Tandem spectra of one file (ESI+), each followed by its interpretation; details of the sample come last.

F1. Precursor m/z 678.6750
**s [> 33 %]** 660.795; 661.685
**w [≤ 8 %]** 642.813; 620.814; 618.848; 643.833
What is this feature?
Best ion formula, uncertain: C44H88NO3+. This ion alone may not settle the call. Much of the strong signal is not assigned to this ion. tR 66.9 min.

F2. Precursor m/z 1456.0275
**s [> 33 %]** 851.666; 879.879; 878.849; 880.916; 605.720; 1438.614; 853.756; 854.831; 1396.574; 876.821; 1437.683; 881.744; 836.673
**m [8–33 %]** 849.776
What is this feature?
Best ion formula, uncertain: C81H149O17P2+. This ion alone may not settle the call. Much of the strong signal is not assigned to this ion. tR 66.7 min.

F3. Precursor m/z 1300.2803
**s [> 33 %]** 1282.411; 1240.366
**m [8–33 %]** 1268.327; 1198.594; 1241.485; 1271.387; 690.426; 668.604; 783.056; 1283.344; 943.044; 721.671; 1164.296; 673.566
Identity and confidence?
Best ion formula, uncertain: C84H167N2O6+. This ion alone may not settle the call. Much of the strong signal is not assigned to this ion. tR 65.4 min.

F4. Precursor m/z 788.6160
**s [> 33 %]** 184.025 [C7H6NO5+]
**m [8–33 %]** 647.783; 603.629; 770.844
**w [≤ 8 %]** 769.865; 185.006; 449.433
Best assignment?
A weak lead: PC 36:1, C44H86NO8P, [M+H]+. Confidence 0.51. tR 65.3 min.

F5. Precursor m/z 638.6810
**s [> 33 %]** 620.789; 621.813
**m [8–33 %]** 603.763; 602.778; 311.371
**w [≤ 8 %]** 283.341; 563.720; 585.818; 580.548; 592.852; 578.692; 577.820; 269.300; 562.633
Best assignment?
Best ion formula, uncertain: C42H88NO2+. This scan alone may not settle the call. Much of the strong signal is not assigned to this ion. tR 66.6 min.

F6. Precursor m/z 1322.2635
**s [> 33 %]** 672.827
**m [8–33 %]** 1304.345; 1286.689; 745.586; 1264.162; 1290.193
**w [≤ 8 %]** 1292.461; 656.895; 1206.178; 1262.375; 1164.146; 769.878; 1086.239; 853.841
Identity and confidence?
Best ion formula, uncertain: C84H166N2NaO6+. This ion alone may not settle the call. Much of the strong signal is not assigned to this ion. tR 65.4 min.

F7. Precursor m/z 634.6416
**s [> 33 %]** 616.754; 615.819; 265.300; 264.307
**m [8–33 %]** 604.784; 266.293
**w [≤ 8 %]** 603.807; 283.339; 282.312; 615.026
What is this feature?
Best ion formula, uncertain: C42H82NO2+. The selected precursor is its M+2 isotope peak. tR 65.3 min.

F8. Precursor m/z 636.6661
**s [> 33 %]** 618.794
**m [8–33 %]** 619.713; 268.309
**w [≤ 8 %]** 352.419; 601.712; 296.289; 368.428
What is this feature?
The ion is C42H86NO2+. This scan alone may not settle the call. tR 66.6 min.

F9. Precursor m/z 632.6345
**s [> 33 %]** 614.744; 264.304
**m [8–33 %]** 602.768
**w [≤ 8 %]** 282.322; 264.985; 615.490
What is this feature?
Best ion formula, uncertain: C42H82NO2+. This scan alone may not settle the call. Much of the strong signal is not assigned to this ion. tR 65.2 min.

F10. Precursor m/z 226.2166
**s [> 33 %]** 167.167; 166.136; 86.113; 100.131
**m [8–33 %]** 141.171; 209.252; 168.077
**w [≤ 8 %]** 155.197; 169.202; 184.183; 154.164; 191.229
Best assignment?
Best ion formula, uncertain: C14H28NO+. This scan alone may not settle the call. Confidence 0.77. tR 65.2 min.

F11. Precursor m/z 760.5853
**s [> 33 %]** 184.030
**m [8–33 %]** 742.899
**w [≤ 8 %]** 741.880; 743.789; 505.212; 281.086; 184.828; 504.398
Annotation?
A weak lead: PC 34:1, C42H83NO8P, [M]+. Confidence 0.55. tR 66.9 min.

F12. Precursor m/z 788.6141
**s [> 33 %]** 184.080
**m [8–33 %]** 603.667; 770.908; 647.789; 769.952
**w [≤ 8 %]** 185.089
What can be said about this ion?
Best ion formula, uncertain: C44H87NO8P+. This scan alone may not settle the call. tR 66.3 min.

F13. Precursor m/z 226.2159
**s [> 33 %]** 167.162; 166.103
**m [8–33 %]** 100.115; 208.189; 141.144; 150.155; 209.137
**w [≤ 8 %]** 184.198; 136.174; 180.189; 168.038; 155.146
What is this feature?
Best ion formula, uncertain: C14H28NO+. This scan alone may not settle the call. Much of the strong signal is not assigned to this ion. tR 66.3 min.

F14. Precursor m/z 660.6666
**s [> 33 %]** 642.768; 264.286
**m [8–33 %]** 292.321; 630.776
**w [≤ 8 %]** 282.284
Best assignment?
The ion is C44H86NO2+. This scan alone may not settle the call. Much of the strong signal is not assigned to this ion. tR 66.7 min.

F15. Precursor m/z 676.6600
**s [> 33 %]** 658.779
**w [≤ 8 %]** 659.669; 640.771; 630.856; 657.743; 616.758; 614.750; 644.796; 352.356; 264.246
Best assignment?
The ion is C44H86NO3+. This scan alone may not settle the call. tR 65.4 min.

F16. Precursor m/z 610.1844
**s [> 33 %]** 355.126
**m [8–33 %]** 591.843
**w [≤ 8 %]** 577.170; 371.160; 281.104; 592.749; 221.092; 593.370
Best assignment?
Likely siloxane background ion. This scan alone may not settle the call. Confidence 0.93. tR 66.8 min.

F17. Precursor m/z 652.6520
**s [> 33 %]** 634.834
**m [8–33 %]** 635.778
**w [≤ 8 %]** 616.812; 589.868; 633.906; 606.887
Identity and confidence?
Likely inorganic or metal-containing ion. Confidence 0.80. tR 65.3 min.

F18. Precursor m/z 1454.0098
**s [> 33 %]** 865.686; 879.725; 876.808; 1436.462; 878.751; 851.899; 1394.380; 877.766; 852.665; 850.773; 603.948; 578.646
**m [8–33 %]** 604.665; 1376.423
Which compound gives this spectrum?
Best ion formula, uncertain: C81H147O17P2+. This ion alone may not settle the call. Much of the strong signal is not assigned to this ion. tR 66.0 min.

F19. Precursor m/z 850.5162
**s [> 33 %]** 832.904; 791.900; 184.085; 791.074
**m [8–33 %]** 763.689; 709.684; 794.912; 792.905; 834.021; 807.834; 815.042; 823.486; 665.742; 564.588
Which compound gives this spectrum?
Best ion formula, uncertain: C46H77NO11P+. This scan alone may not settle the call. Much of the strong signal is not assigned to this ion. tR 67.1 min.

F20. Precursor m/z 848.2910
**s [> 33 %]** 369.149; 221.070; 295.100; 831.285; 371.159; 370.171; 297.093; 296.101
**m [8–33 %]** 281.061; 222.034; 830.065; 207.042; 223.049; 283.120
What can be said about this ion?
Likely siloxane background ion. This scan alone may not settle the call. Confidence 0.93. tR 66.1 min.

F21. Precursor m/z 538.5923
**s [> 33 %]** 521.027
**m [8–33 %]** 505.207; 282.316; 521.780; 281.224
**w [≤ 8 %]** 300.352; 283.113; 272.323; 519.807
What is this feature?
Best ion formula, uncertain: C36H76NO+. This scan alone may not settle the call. tR 66.8 min.

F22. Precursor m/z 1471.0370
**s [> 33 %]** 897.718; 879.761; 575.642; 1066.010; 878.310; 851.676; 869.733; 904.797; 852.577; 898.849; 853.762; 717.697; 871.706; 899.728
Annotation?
Best ion formula, uncertain: C81H150NO17P2+. This scan alone may not settle the call. Much of the strong signal is not assigned to this ion. tR 65.8 min.

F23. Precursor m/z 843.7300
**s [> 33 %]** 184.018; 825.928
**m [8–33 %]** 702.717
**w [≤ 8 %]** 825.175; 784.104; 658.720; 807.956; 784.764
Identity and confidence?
Best ion formula, uncertain: C49H100N2O6P+. This scan alone may not settle the call. tR 66.2 min.

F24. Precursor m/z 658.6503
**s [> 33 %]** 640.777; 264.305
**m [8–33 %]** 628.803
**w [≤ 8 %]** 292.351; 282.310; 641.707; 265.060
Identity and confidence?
Likely inorganic or metal-containing ion. Confidence 0.80. tR 65.3 min.

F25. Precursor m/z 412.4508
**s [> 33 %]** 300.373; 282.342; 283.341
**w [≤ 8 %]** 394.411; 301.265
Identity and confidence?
The ion is C27H58NO+. This scan alone may not settle the call. Much of the strong signal is not assigned to this ion. tR 66.3 min.

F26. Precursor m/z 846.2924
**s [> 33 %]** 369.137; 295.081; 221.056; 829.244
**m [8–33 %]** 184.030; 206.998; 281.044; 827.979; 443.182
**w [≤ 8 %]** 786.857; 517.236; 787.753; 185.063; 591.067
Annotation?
Likely siloxane background ion. This scan alone may not settle the call. Confidence 0.93. tR 66.1 min.

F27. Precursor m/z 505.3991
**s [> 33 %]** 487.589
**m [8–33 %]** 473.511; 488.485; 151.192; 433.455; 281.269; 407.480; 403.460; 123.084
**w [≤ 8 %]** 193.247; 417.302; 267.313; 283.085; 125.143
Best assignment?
Best ion formula, uncertain: C30H53N2O4+. This scan alone may not settle the call. tR 65.6 min.

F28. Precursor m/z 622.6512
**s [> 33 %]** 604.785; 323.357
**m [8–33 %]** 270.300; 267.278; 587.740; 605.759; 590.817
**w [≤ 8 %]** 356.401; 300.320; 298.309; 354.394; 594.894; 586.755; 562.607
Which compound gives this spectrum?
Best ion formula, uncertain: C41H84NO2+. This scan alone may not settle the call. tR 66.9 min.

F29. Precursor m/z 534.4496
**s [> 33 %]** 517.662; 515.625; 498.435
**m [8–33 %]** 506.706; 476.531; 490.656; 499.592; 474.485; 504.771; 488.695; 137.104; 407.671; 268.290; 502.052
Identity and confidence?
Best ion formula, uncertain: C33H60NO4+. This scan alone may not settle the call. tR 66.4 min.

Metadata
Organism: Homo sapiens
Instrument: LTQ Orbitrap Velos
Preparation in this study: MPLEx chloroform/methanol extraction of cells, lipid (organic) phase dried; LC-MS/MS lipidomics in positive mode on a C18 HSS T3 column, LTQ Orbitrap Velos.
Sample metadata: time: 48 h; method: lipidomics LC-MS/MS, HSST3 column, positive mode; material: primary lung fibroblasts; treatment: mock infection (control)
Dataset: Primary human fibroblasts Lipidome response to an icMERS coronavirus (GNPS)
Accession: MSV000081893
